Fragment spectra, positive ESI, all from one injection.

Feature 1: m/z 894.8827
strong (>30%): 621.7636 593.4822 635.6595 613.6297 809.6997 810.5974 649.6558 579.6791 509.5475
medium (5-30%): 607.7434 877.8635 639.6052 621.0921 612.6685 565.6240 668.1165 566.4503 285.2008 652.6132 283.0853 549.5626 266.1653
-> Best ion formula, uncertain: C57H116NO5+. This scan alone may not settle the call. Eluted at 4534 s.

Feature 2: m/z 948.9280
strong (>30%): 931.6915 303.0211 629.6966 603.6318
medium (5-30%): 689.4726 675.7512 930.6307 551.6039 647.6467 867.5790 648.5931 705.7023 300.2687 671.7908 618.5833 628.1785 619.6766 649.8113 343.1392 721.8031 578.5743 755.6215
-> Best ion formula, uncertain: C61H122NO5+. This scan alone may not settle the call. Eluted at 4536 s.

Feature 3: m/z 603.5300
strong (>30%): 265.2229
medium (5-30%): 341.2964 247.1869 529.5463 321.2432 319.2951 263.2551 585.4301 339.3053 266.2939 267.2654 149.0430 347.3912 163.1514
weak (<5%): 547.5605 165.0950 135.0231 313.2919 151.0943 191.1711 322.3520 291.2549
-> Best ion formula, uncertain: C39H71O4+. This scan alone may not settle the call. Some main peaks are unassigned, so the spectrum may be mixed. Eluted at 4543 s.

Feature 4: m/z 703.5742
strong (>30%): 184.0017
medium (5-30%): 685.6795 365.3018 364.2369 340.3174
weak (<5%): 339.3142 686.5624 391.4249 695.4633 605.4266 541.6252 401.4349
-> Tentative formulas, best first: C46H75N2O3+ (score 0.09, explains 69%). Eluted at 4548 s.

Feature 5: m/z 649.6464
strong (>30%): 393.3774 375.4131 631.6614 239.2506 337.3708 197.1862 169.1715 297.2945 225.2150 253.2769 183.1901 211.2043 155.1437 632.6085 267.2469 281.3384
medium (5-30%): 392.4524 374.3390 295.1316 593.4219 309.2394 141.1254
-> Best ion formula, uncertain: C43H85O3+. This scan alone may not settle the call. Some main peaks are unassigned, so the spectrum may be mixed. Eluted at 4550 s.

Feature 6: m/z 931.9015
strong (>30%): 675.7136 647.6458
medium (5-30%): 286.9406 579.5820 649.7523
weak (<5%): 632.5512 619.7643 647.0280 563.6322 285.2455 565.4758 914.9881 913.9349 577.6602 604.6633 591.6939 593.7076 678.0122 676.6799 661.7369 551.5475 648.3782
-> Best ion formula, uncertain: C61H119O5+. This scan alone may not settle the call. Some main peaks are unassigned, so the spectrum may be mixed. Eluted at 4553 s.

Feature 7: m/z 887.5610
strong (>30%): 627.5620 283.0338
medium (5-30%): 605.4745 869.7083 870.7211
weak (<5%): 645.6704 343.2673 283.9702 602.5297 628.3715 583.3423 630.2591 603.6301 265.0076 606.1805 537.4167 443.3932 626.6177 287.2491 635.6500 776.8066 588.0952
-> Likely the lipid PI 38:4 (C47H83O13P, [M+H]+). This scan alone may not settle the call. Eluted at 4567 s.
Fragment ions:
  m/z 283.0338 C12H12O6P+

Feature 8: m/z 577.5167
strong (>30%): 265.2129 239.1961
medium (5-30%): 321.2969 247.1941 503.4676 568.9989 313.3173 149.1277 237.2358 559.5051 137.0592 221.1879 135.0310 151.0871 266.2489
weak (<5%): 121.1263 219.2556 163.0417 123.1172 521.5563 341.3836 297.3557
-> Best ion formula, uncertain: C37H69O4+. This scan alone may not settle the call. Eluted at 4571 s.

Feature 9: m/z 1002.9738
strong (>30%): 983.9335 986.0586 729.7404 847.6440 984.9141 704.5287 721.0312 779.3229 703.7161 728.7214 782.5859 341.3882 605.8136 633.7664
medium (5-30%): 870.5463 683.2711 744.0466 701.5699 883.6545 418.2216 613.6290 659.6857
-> Best ion formula, uncertain: C65H128NO5+. Eluted at 4573 s.

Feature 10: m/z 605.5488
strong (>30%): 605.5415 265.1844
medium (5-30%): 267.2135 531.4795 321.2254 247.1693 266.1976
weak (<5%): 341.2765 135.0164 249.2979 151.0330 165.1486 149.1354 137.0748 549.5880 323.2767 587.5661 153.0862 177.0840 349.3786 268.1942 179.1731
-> Best ion formula, uncertain: C39H73O4+. This scan alone may not settle the call. Eluted at 4583 s.

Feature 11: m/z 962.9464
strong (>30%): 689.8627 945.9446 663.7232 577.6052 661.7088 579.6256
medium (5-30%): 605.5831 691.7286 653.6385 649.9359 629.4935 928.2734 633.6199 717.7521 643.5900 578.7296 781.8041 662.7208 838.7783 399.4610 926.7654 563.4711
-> Best ion formula, uncertain: C62H124NO5+. This scan alone may not settle the call. Eluted at 4590 s.
Fragment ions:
  m/z 781.8041 C51H105O4+
  m/z 717.7521 C49H97O2+
  m/z 691.7286 C47H95O2+
  m/z 662.7208 C45H92NO+
  m/z 653.6385 C42H85O4+
  m/z 633.6199 C42H81O3+
  m/z 605.5831 C40H77O3+

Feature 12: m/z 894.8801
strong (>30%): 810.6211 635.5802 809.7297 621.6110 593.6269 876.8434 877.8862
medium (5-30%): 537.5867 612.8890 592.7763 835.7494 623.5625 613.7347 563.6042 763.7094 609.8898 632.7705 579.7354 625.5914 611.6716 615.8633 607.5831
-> Best ion formula, uncertain: C57H116NO5+. This scan alone may not settle the call. Eluted at 4593 s.

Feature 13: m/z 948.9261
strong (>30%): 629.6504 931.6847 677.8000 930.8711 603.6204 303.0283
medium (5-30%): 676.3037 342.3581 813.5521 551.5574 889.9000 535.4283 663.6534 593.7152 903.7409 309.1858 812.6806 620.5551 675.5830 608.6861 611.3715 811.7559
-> Best ion formula, uncertain: C61H122NO5+. This scan alone may not settle the call. Eluted at 4596 s.

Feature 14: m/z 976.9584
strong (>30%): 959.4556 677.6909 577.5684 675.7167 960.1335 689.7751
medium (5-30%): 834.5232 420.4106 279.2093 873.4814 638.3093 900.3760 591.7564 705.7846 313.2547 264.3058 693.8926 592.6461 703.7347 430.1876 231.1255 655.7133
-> Best ion formula, uncertain: C63H126NO5+. This scan alone may not settle the call. Eluted at 4604 s.

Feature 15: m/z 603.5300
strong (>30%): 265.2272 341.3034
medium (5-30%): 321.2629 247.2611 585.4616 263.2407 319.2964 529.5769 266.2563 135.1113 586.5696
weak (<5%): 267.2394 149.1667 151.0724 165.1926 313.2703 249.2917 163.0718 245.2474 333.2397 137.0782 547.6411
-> Ion formula C39H71O4+; adduct and structure open. This scan alone may not settle the call. Some main peaks are unassigned, so the spectrum may be mixed. Eluted at 4607 s.

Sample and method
Organism or sample type: Homo sapiens
Instrument: LTQ Orbitrap Velos
Preparation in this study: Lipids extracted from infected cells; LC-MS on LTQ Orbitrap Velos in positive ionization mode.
Time: 60 h post-infection
Strain: 2B4
Material: cells
Method: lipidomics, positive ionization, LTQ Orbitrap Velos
Treatment: mock infection
Dose: MOI 5
Data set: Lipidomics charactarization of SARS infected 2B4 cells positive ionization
